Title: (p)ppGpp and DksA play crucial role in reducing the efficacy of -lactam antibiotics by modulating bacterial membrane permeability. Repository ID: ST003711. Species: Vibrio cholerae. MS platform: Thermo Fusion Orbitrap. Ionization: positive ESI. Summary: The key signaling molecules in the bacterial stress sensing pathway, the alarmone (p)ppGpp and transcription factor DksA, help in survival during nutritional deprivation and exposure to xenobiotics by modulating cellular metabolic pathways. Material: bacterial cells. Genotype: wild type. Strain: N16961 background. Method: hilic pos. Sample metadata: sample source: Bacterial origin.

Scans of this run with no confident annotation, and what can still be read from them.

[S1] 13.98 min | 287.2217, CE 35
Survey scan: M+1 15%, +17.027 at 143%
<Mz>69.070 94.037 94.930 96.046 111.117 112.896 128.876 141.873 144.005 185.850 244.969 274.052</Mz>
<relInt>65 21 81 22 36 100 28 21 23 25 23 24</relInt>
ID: Composition C16H31O4+; not identified further. This scan alone may not settle the call. Some main peaks are unassigned, so the spectrum may be mixed.

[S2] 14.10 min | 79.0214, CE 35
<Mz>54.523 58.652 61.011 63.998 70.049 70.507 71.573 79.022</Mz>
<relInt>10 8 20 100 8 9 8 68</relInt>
<assignment>"" "" "C2H5S+ loss of H2O" "" "" "" "" "C2H7OS+ (precursor)"</assignment>
ID: Tentatively Dimethyl sulfoxide, C[S+](C)[O-] or a related isomer (C2H6OS, [M+H]+). Confidence 0.53.
Structure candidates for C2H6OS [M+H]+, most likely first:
Dimethyl sulfoxide, C[S+](C)[O-]: 0.49
2-Mercaptoethanol, OCCS: 0.17
1-sulfanylethanol, CC(O)S: 0.06
other: 0.28

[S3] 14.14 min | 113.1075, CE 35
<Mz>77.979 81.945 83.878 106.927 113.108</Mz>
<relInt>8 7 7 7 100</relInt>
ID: Best ion formula, uncertain: C6H13N2+. The spectrum may be mixed.

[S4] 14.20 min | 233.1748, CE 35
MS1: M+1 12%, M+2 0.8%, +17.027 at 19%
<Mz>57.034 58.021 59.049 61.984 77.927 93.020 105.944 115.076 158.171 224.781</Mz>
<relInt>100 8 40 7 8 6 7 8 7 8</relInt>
<assignment>"C3H5O+" "" "C3H7O+" "" "" "" "" "C6H11O2+" "" ""</assignment>
ID: Best ion formula, uncertain: C12H25O4+. Confidence 0.89.

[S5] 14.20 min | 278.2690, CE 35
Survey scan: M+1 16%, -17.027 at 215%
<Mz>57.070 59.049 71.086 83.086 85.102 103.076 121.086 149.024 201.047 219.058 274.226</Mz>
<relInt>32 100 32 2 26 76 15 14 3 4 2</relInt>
<assignment>"C4H9+" "C3H7O+" "C5H11+" "" "C6H13+" "C5H11O2+" "C5H13O3+" "" "" "" ""</assignment>
ID: Tentatively 1-[2-(2-methoxyethoxy)ethoxy]decane, CCCCCCCCCCOCCOCCOC or a related isomer (C15H32O3, [M+NH4]+). Class: Organooxygen compounds. Confidence 0.52.
Structure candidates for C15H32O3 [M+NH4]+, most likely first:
1-[2-(2-methoxyethoxy)ethoxy]decane, CCCCCCCCCCOCCOCCOC: 0.52
2-(1-decoxypropan-2-yloxy)ethanol, CCCCCCCCCCOCC(C)OCCO: 0.04
other: 0.44

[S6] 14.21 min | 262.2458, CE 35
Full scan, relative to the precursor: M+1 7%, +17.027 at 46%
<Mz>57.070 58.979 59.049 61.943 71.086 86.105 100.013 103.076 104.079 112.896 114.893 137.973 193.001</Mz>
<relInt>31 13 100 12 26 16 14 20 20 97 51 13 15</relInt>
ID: Composition C15H33O3+; not identified further. The selected precursor is its M+1 isotope peak.

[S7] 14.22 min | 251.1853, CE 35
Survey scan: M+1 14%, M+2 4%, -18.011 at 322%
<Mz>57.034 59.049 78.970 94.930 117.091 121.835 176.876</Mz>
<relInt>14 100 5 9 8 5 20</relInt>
<assignment>"C3H5O+" "C3H7O+" "" "" "C6H13O2+" "" ""</assignment>
ID: [M+H]+ of C12H26O5; best candidate, uncertain: Tetrapropylene glycol, CC(O)COC(C)COC(C)COC(C)CO. Class: Organooxygen compounds. Confidence 0.53.
Structure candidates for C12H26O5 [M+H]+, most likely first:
Tetrapropylene glycol, CC(O)COC(C)COC(C)COC(C)CO: 0.53
CC(O)COC(C)COCC(C)OCC(C)O: 0.06
1-[2-[2-(2-hydroxypropoxy)propoxy]propoxy]propan-2-ol, CC(O)COCC(C)OCC(C)OCC(C)O: 0.05
CC(O)COCC(C)OC(C)COCC(C)O: 0.05
3-[3-[3-(3-hydroxypropoxy)propoxy]propoxy]propan-1-ol, OCCCOCCCOCCCOCCCO: 0.05
other: 0.26

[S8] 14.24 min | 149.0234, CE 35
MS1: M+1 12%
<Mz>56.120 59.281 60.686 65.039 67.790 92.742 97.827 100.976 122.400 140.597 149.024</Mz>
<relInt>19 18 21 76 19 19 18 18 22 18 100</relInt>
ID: Composition C8H5O3+; not identified further. This scan alone may not settle the call.

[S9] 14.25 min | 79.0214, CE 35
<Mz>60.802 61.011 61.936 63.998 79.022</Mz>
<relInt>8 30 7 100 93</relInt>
<assignment>"" "C2H5S+ loss of H2O" "" "" "C2H7OS+ (precursor)"</assignment>
ID: C2H7OS+; most likely C2H6OS as [M+H]+. No structure assigned. Confidence 0.76.
Structure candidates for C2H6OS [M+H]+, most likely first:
Dimethyl sulfoxide, C[S+](C)[O-]: 0.39
2-Mercaptoethanol, OCCS: 0.08
1-sulfanylethanol, CC(O)S: 0.05
other: 0.48

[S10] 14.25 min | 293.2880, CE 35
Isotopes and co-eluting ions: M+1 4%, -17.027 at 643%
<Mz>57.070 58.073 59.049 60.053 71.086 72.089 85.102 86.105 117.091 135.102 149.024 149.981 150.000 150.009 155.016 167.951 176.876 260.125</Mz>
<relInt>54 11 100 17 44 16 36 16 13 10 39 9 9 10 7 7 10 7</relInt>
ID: C16H38NO3+; most likely C16H34O3 as [M+NH4]+. No structure assigned. The selected precursor is its M+1 isotope peak. Confidence 0.89.

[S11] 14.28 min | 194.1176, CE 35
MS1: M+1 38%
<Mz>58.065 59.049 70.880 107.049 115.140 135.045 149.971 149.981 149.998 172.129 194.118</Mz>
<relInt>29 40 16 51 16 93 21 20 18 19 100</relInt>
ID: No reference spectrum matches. No formula scored well. Mass differences fit C3H9N to 135.045. Small ions: 107.049 C7H7O+, 59.049 C3H7O+, 58.065 C3H8N+.

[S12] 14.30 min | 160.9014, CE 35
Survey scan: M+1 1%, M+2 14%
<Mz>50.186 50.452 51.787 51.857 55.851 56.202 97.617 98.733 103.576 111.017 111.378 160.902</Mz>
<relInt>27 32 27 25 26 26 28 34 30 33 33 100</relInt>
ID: Reads as inorganic or metal-containing ion. This scan alone may not settle the call. Confidence 0.78.

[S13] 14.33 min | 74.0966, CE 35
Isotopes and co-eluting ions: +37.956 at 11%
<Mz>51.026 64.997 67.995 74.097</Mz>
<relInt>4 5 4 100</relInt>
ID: Best ion formula, uncertain: C4H12N+.

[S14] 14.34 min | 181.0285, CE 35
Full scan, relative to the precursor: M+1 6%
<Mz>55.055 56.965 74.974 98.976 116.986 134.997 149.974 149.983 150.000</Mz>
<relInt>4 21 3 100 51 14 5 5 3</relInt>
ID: Reads as inorganic or metal-containing ion. Confidence 0.80.

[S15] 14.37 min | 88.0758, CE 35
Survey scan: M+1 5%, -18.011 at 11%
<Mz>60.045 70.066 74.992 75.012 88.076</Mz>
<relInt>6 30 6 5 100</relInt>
<assignment>"C2H6NO+ loss of C2H4" "C4H8N+ loss of H2O" "" "" "C4H10NO+ (precursor)"</assignment>
ID: C4H10NO+; most likely C4H9NO as [M+H]+. No structure assigned. Confidence 0.85.
Structure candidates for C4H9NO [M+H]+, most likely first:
2-(1-Aziridinyl)ethanol, OCCN1CC1: 0.33
2-aminobut-3-en-2-ol, C=CC(C)(N)O: 0.06
other: 0.61
